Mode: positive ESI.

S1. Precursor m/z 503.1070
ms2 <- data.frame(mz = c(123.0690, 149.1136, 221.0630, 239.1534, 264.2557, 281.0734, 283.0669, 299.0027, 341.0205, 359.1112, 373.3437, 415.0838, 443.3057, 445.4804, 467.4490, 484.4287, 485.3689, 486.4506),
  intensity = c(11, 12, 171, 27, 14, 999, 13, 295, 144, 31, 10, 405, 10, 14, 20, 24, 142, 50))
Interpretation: Likely siloxane background ion. A better scan would help confirm this. (p = 0.93). Retention 14.2 min.

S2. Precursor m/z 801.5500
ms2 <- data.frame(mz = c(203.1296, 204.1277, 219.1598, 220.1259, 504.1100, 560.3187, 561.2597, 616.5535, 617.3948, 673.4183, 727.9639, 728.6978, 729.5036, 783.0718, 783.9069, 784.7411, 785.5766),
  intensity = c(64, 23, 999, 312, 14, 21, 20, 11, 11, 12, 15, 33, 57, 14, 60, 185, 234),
  ion = c("C11H15N4+", NA, NA, NA, NA, NA, NA, NA, NA, NA, NA, NA, NA, NA, NA, NA, NA))
Interpretation: C48H73N4O6+; most likely C48H69N3O6 as [M+NH4]+. No structure assigned. Another ion of the same compound would help confirm this. (p = 0.70). Retention 14.6 min.

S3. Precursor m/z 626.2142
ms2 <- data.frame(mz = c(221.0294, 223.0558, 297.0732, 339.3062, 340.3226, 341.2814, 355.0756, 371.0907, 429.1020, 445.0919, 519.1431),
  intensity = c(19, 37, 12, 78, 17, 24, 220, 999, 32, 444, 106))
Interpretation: Likely siloxane background ion. A better scan would help confirm this. (p = 0.93). Retention 16.5 min.

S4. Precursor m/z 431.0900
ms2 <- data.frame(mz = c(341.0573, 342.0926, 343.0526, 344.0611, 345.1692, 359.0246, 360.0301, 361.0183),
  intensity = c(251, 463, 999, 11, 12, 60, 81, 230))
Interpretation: Ranked ion formulas (unconfirmed): C20H19N2O7S+ (score 0.62, explains 83%). Top candidate: [M+H]+ of C20H18N2O7S. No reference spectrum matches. Retention 16.6 min.

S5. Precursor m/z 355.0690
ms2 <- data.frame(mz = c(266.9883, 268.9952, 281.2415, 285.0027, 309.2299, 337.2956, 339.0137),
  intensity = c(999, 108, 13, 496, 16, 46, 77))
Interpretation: Likely siloxane background ion. A better scan would help confirm this. (p = 0.93). Retention 17.8 min.

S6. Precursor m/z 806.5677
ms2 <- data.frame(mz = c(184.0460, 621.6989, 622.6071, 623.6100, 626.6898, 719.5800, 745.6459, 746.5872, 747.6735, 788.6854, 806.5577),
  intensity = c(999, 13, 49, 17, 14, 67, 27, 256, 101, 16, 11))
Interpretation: Ion formula probably C46H81NO8P+. A better scan would help confirm this. Retention 18.0 min.

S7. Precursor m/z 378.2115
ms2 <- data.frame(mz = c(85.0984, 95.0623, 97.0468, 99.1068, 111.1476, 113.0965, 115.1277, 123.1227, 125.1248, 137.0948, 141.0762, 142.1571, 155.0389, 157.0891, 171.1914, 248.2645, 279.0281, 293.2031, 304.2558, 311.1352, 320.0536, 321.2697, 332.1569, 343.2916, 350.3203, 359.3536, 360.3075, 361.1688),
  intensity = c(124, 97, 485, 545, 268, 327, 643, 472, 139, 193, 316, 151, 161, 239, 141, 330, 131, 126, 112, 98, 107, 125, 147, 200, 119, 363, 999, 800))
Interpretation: By mass alone: 113.0965 C7H13O+. No formula scored well. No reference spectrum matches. Retention 18.0 min.

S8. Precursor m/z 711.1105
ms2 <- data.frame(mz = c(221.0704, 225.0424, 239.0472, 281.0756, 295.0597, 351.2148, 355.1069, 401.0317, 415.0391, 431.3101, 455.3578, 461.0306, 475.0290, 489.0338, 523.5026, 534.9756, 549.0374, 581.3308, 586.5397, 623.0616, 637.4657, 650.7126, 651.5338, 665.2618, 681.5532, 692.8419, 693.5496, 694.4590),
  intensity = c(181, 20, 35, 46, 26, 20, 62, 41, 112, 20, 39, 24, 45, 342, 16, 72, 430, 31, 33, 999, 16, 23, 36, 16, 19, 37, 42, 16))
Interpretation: Likely siloxane background ion. A better scan would help confirm this. (p = 0.93). Retention 20.2 min.

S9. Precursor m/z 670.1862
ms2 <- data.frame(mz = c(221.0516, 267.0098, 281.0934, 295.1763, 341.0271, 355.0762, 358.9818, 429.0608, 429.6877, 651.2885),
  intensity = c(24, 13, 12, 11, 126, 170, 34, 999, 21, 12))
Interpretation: Likely siloxane background ion. A better scan would help confirm this. (p = 0.93). Retention 21.4 min.

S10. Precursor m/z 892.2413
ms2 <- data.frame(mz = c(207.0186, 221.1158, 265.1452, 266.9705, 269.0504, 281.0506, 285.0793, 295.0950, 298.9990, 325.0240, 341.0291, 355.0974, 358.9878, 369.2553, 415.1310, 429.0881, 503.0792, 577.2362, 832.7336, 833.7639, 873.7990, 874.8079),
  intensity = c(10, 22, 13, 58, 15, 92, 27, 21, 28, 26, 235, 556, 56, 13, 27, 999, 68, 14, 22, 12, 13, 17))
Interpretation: Likely siloxane background ion. A better scan would help confirm this. (p = 0.93). Retention 24.0 min.

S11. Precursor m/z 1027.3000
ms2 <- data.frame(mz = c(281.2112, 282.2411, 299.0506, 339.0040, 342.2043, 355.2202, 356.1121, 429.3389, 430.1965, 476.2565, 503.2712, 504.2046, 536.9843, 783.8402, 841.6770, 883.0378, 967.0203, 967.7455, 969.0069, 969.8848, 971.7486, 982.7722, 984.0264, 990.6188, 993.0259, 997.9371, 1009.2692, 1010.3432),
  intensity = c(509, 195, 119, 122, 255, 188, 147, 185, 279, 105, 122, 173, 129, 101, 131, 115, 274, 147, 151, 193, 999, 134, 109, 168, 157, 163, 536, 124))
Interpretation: Likely siloxane background ion. A better scan would help confirm this. (p = 0.93). Retention 24.8 min.

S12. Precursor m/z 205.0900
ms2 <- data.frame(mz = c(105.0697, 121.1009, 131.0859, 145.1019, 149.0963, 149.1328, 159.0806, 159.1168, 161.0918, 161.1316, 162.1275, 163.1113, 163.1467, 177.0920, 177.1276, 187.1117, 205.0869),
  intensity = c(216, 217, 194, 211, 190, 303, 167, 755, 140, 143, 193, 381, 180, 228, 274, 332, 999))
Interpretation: By mass alone: 159.1168 C12H15+. No formula scored well. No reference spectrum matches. Retention 25.3 min.

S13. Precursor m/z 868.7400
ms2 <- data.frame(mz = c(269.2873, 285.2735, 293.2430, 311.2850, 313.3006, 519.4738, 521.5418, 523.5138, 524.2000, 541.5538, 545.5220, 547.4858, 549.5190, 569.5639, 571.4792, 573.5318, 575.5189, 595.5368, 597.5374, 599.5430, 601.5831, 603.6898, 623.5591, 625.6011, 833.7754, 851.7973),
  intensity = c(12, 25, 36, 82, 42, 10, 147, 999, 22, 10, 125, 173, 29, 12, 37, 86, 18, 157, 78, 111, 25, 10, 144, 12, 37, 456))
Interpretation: Composition C55H98NO6+; not identified further. A better scan would help confirm this. Retention 27.0 min.

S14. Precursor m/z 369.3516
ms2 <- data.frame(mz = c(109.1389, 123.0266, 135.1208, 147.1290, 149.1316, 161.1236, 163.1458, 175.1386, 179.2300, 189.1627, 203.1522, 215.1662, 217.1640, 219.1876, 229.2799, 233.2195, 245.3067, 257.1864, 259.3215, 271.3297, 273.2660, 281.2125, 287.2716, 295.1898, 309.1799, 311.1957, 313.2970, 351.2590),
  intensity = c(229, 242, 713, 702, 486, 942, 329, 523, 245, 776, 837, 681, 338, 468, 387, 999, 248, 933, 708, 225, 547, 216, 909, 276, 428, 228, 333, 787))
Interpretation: Composition C27H45+; not identified further. A better scan would help confirm this. Much of the strong signal is not assigned to this ion. Retention 31.3 min.

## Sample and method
Source: Homo sapiens
MS platform: LTQ Orbitrap Velos
Preparation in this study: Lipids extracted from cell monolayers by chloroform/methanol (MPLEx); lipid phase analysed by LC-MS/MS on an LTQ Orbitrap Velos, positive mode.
Extract: chloroform/methanol lipid phase (MPLEx)
Material: hepatocarcinoma cell line cells
Time: 0 h
Method: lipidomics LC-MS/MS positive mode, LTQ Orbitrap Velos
Treatment: mock infection (no virus)
Data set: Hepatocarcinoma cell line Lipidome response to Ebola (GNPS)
Keywords: omics, lipidomics, Ebola
